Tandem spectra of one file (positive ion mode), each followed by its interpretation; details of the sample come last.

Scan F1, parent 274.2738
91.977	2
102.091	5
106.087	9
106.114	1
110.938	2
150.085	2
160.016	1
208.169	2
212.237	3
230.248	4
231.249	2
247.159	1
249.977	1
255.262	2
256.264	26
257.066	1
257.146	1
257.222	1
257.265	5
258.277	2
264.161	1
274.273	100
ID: Composition C16H36NO2+; not identified further. Observed at 2.0 min.
Fragment ions: 102.091 C5H12NO+; 106.087 C4H12NO2+; 212.237 C14H30N+; 230.248 C14H32NO+; 256.264 C16H34NO+; 274.273 C16H36NO2+ (precursor)
Candidates, with the chance of each: Palmitic acid, CCCCCCCCCCCCCCCC(=O)O as [M+NH4]+: 0.25; Lauryldiethanolamine, CCCCCCCCCCCCN(CCO)CCO as [M+H]+: 0.13; Methyl pentadecanoate, CCCCCCCCCCCCCCC(=O)OC as [M+NH4]+: 0.05; not listed: 0.57

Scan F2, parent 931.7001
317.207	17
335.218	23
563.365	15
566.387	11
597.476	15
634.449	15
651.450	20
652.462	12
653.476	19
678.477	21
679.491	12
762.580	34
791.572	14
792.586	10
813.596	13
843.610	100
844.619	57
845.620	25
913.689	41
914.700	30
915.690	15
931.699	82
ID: Ion formula probably C57H96NaO8+. Observed at 2.8 min.
Fragment ions: 317.207 C18H30NaO3+; 563.365 C34H52NaO5+; 791.572 C48H80NaO7+; 813.596 C51H82NaO6+; 843.610 C52H84NaO7+; 913.689 C57H94NaO7+; 931.699 C57H96NaO8+ (precursor)

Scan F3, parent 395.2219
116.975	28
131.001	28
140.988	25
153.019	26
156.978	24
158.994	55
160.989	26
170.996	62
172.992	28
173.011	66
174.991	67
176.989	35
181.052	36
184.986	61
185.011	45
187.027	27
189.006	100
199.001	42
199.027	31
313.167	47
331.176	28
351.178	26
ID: Reads as metal adduct ion. This scan alone may not settle the call. Observed at 3.2 min.

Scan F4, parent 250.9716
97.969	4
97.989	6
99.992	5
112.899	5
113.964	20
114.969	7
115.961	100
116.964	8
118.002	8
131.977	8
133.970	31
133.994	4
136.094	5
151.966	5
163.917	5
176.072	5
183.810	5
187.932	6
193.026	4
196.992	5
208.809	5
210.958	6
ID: Formula candidates: C7H8ClN2O2S2+, score 0.10. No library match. Observed at 4.2 min.

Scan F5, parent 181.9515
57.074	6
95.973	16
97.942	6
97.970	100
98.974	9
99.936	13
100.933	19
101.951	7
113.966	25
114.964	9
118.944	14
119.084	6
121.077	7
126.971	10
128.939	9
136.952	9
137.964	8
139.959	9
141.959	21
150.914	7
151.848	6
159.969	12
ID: Reads as inorganic or metal-containing ion. Observed at 4.2 min.

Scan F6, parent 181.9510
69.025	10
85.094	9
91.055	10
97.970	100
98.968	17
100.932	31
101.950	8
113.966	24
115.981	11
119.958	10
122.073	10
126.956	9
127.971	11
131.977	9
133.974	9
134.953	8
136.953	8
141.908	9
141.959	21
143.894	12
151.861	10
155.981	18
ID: Reads as inorganic or metal-containing ion. This scan alone may not settle the call. Observed at 4.4 min.

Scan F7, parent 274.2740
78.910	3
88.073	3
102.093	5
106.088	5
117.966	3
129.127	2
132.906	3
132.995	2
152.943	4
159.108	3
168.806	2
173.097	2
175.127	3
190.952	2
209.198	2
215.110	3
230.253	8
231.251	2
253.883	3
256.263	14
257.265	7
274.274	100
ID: Ion formula probably C16H36NO2+. Observed at 6.0 min.

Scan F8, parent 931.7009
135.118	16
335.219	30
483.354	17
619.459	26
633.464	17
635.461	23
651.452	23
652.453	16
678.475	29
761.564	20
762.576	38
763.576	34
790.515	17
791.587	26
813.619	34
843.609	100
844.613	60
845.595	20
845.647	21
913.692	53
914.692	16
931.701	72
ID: Ion formula probably C57H96NaO8+. Observed at 6.7 min.
Fragment ions: 135.118 C10H15+; 633.464 C36H66NaO7+; 651.452 C39H64NaO6+; 843.609 C52H84NaO7+; 845.595 C51H82NaO8+; 913.692 C57H94NaO7+; 931.701 C57H96NaO8+ (precursor)

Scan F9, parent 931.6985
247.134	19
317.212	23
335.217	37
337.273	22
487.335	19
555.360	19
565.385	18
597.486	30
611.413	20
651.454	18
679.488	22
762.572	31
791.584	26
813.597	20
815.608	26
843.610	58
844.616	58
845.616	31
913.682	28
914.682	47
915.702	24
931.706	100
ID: Ion formula probably C57H96NaO8+. Observed at 6.7 min.
Fragment ions: 247.134 C15H19O3+; 335.217 C18H32NaO4+; 555.360 C32H52NaO6+; 651.454 C39H64NaO6+; 813.597 C51H82NaO6+; 815.608 C51H84NaO6+; 843.610 C52H84NaO7+; 913.682 C57H94NaO7+; 931.706 C57H96NaO8+ (precursor)

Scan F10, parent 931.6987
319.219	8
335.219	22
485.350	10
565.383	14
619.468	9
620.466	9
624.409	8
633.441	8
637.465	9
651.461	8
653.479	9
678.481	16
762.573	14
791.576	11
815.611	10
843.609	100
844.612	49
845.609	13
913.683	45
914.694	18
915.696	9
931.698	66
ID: Ion formula probably C57H96NaO8+. Observed at 6.8 min.
Fragment ions: 815.611 C51H84NaO6+; 843.609 C52H84NaO7+; 913.683 C57H94NaO7+

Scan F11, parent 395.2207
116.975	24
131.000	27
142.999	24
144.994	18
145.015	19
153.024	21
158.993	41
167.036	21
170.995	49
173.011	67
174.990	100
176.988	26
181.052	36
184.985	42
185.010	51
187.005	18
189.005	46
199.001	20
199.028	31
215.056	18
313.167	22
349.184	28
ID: Reads as metal adduct ion. This scan alone may not settle the call. Observed at 7.2 min.

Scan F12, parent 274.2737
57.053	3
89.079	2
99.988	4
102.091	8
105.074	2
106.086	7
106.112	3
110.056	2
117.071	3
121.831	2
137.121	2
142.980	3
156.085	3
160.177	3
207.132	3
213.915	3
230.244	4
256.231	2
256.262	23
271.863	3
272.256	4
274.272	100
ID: Ion formula probably C16H36NO2+. Observed at 10.0 min.

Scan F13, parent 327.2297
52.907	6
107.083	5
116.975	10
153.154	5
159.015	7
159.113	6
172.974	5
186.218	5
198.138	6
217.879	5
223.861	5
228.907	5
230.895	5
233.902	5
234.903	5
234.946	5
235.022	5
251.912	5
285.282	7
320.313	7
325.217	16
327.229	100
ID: Ion formula probably C20H32NaO2+. This ion alone may not settle the call. Observed at 10.6 min.

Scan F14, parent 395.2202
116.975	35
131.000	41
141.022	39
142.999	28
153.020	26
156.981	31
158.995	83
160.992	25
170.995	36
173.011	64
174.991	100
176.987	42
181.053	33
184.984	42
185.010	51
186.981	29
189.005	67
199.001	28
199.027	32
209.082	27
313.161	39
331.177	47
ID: Reads as metal adduct ion. This scan alone may not settle the call. Observed at 11.2 min.

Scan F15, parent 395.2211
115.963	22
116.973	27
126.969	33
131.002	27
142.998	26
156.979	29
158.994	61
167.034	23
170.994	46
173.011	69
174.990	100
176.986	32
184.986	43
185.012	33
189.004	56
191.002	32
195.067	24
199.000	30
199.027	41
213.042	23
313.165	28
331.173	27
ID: Reads as metal adduct ion. This scan alone may not settle the call. Observed at 11.2 min.

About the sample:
Source: Homo sapiens
Instrument: maXis
Study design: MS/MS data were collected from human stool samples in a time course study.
Method: maXis instrument, MS/MS
Material: stool
Title: Human Stool Study from Human Stool
Repository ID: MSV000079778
